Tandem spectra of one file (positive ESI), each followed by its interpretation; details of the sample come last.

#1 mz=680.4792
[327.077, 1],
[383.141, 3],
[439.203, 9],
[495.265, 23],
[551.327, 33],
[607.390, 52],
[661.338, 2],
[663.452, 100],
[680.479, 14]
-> Likely Tris(2,4-di-tert-butylphenyl)phosphate, CC(C)(C)c1ccc(OP(=O)(Oc2ccc(C(C)(C)C)cc2C(C)(C)C)Oc2ccc(C(C)(C)C)cc2C(C)(C)C)c(C(C)(C)C)c1 (C42H63O4P, [M+NH4]+). Likely class: Organic phosphoric acids and derivatives. Confidence 0.73. tR 456 s.
Fragment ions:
  439.203 C26H32O4P+
  495.265 C30H40O4P+
  551.327 C34H48O4P+
  607.390 C38H56O4P+ (C4H11N lost)
  663.452 C42H64O4P+ (NH3 lost)
  680.479 precursor
Chance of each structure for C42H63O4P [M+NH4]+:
  Tris(2,4-di-tert-butylphenyl)phosphate, CC(C)(C)c1ccc(OP(=O)(Oc2ccc(C(C)(C)C)cc2C(C)(C)C)Oc2ccc(C(C)(C)C)cc2C(C)(C)C)c(C(C)(C)C)c1, p=0.73
  tris(3,5-ditert-butylphenyl) phosphate, CC(C)(C)c1cc(OP(=O)(Oc2cc(C(C)(C)C)cc(C(C)(C)C)c2)Oc2cc(C(C)(C)C)cc(C(C)(C)C)c2)cc(C(C)(C)C)c1, p=0.04
  not listed, p=0.23

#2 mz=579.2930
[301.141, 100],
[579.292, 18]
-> Ion formula probably C32H44NaO8+. A better scan would help confirm this. Confidence 0.82. tR 465 s.
Fragment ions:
  301.141 C16H22NaO4+
  579.292 precursor

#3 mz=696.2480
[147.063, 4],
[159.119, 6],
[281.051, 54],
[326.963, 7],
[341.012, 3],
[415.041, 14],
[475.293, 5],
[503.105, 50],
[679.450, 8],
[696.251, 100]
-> Likely siloxane background ion. Confidence 0.95. tR 372 s.

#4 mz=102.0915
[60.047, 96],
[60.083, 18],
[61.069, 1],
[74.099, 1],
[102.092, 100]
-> Ion formula probably C5H12NO+. tR 313 s.

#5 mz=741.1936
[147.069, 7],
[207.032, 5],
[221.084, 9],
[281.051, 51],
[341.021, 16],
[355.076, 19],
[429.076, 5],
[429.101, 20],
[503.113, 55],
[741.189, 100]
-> Likely siloxane background ion. Confidence 0.95. tR 332 s.

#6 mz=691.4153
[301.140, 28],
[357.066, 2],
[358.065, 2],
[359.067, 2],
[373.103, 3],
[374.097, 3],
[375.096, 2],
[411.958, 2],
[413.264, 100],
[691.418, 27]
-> Ranked ion formulas (unconfirmed): C37H59N2O10+, score 0.14. tR 360 s.

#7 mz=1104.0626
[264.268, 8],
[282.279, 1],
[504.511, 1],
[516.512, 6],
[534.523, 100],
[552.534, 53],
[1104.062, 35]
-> Ion formula probably C70H139N2O6+. Some main peaks are unassigned, so the spectrum may be mixed. tR 430 s.

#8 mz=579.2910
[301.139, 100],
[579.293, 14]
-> Ion formula probably C32H44NaO8+. A better scan would help confirm this. tR 417 s.

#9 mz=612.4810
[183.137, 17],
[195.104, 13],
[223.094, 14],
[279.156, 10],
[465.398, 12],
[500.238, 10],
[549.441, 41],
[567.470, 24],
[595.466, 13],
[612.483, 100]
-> Unassigned. tR 401 s.

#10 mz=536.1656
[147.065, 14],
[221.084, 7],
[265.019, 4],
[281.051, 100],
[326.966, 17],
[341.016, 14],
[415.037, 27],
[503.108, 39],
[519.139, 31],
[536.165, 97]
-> Likely siloxane background ion. Confidence 0.95. tR 410 s.

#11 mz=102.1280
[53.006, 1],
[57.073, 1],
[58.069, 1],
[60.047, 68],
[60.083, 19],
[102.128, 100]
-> Ion formula probably C6H16N+. tR 412 s.

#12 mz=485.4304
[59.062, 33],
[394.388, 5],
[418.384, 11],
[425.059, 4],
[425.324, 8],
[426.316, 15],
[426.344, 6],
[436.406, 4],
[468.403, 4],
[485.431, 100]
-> Ion formula C28H57N2O4+; adduct and structure open. This ion alone may not settle the call. tR 338 s.

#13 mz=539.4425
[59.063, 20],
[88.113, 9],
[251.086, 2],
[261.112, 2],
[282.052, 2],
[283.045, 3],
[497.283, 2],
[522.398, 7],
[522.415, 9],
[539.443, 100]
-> Ion formula probably C31H59N2O5+. This ion alone may not settle the call. tR 330 s.

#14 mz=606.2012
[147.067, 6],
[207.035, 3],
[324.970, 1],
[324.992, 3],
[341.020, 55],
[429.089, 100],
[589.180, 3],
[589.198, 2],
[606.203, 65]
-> Likely siloxane background ion. Confidence 0.95. tR 332 s.

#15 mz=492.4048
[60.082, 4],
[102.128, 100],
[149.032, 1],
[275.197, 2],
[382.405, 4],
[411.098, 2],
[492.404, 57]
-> Ion formula probably C30H54NO4+. A better scan would help confirm this. Confidence 0.80. tR 400 s.

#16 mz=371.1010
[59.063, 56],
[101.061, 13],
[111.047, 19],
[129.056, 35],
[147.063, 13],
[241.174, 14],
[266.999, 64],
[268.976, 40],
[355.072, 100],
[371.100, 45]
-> Likely siloxane background ion. Confidence 0.95. tR 365 s.

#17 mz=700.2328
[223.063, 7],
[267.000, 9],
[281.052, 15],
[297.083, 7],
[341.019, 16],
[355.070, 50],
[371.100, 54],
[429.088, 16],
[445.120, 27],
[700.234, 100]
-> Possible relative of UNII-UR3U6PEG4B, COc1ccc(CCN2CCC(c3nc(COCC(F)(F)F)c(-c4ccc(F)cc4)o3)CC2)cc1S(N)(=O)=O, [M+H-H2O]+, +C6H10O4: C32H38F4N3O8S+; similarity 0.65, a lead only. tR 409 s.

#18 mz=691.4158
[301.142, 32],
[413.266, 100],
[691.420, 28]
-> Ion formula probably C40H60NaO8+. Confidence 0.84. tR 425 s.
Fragment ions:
  413.266 C24H38NaO4+
  691.420 precursor

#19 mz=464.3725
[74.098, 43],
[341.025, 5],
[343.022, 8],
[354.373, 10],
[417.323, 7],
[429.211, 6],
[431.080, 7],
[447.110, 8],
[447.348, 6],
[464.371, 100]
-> Losses from the precursor: NH3 to 447.348. tR 399 s.

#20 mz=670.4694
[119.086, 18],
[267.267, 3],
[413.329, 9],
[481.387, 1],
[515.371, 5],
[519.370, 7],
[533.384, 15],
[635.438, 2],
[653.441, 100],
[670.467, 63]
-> Likely formula C40H60O7 ([M+NH4]+, ion C40H64NO7+). Confidence 0.79. tR 326 s.
Fragment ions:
  119.086 C9H11+
  515.371 C32H51O5+
  533.384 C32H53O6+
  653.441 C40H61O7+ (NH3 lost)
  670.467 precursor
Chance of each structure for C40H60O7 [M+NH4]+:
  CCCCCCCCCCCCCCCCCC(=O)OCC(O)C1OC(c2ccc(C)cc2)OC2COC(c3ccc(C)cc3)OC21, p=0.30
  CCCCCCCCCCCCCCCCCC(=O)OCC(O)C1OC(c2ccc(C)c(C)c2)OC2COC(c3ccccc3)OC21 (in silico), p=0.03
  CCCCCCCCCCCCCCCC(=O)OCC(O)C1OC(c2ccc(CC)cc2)OC2COC(c3ccc(CC)cc3)OC21 (in silico), p=0.03
  not listed, p=0.64

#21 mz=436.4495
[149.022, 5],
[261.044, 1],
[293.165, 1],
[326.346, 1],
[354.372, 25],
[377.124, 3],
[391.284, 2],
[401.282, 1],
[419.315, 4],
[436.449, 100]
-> Ranked ion formulas (unconfirmed): C29H58NO+, score 0.20. tR 398 s.

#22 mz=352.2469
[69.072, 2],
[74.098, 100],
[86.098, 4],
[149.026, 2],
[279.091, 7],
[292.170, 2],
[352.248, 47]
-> Ion formula C20H34NO4+; adduct and structure open. A better scan would help confirm this. tR 403 s.

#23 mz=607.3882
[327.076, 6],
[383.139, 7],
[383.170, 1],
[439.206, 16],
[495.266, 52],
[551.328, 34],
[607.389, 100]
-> Likely formula C38H55O4P ([M+H]+, ion C38H56O4P+). Likely class: Organic phosphoric acids and derivatives. Confidence 0.87. tR 458 s.
Fragment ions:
  327.076 C18H16O4P+
  383.139 C22H24O4P+
  495.266 C30H40O4P+
  551.328 C34H48O4P+ (C4H8 lost)
  607.389 precursor
Chance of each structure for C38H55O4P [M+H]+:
  CC(C)(C)c1ccc(OP(=O)(Oc2ccc(C(C)(C)C)cc2C(C)(C)C)Oc2ccc(C(C)(C)C)cc2C(C)(C)C)cc1 (in silico), p=0.16
  (2-tert-butylphenyl) bis(2,4-ditert-butylphenyl) phosphate, CC(C)(C)c1ccc(OP(=O)(Oc2ccccc2C(C)(C)C)Oc2ccc(C(C)(C)C)cc2C(C)(C)C)c(C(C)(C)C)c1, p=0.04
  not listed, p=0.80

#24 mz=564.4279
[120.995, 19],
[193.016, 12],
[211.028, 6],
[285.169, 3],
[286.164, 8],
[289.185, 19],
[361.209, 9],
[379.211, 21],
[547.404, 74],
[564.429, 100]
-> Tentatively Propanoic acid, 3,3'-sulfonylbis-, didodecyl ester, CCCCCCCCCCCCOC(=O)CCS(=O)(=O)CCC(=O)OCCCCCCCCCCCC or a related isomer (C30H58O6S, [M+NH4]+). Confidence 0.60. tR 350 s.
Fragment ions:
  120.995 C3H5O3S+
  193.016 C6H9O5S+
  211.028 C6H11O6S+
  286.164 C14H24NO5+
  289.185 C15H29O3S+
  547.404 C30H59O6S+ (NH3 lost)
  564.429 precursor
Chance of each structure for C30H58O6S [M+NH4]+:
  Propanoic acid, 3,3'-sulfonylbis-, didodecyl ester, CCCCCCCCCCCCOC(=O)CCS(=O)(=O)CCC(=O)OCCCCCCCCCCCC, p=0.60
  not listed, p=0.40

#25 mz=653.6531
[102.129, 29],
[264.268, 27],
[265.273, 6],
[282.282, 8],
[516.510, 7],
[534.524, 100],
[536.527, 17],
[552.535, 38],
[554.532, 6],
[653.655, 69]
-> Low-mass fragments fit 102.129 C6H16N+. Ranked ion formulas (unconfirmed): C41H85N2O3+, score 0.10. tR 429 s.

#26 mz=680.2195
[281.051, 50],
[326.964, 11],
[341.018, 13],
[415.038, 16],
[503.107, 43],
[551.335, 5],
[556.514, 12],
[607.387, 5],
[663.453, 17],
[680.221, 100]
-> Likely siloxane background ion. Confidence 0.95. tR 383 s.

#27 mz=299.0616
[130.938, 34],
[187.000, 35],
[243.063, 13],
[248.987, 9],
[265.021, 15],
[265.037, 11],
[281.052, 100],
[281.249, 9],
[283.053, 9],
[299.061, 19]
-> Likely siloxane background ion. Confidence 0.95. tR 319 s.

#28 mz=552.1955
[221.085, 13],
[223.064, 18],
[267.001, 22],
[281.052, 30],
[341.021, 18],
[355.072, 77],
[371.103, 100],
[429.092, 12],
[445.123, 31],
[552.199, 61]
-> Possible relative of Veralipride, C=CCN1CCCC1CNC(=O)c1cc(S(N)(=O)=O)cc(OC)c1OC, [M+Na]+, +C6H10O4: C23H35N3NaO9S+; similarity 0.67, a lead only. tR 320 s.

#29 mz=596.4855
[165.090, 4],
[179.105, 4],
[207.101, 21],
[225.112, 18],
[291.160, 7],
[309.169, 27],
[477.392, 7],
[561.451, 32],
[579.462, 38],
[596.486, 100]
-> Ion formula probably C35H66NO6+. Confidence 0.66. tR 382 s.
Fragment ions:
  207.101 C12H15O3+
  225.112 C12H17O4+
  291.160 C17H23O4+
  309.169 C17H25O5+
  477.392 C30H53O4+
  561.451 C35H61O5+ (H2O + NH3 lost)
  579.462 C35H63O6+ (NH3 lost)
  596.486 precursor

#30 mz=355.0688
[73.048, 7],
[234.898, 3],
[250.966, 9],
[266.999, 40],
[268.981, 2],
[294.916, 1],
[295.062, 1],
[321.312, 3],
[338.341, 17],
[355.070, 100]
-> Likely siloxane background ion. Confidence 0.95. tR 364 s.

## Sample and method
Material: lipid standards
Method: QTOF positive mode
Run type: standard
Project: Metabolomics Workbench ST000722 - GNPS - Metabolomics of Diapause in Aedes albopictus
